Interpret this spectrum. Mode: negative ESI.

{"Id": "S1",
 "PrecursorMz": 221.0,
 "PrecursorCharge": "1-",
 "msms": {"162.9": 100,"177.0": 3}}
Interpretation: Ion formula C8H5Cl2O3-; adduct and structure open. What was isolated is the M+2 isotope of that ion. It comes off at 14.7 min. Collision energy 35.

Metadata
Listed for the study as a whole: Jatropha curcas, blank sample
Instrument: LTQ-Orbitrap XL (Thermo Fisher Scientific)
Sample: isolate: KDRI2022_SE15_JC0001; dev stage: stage 1 (female flower-buds); tissue: fruit
Project: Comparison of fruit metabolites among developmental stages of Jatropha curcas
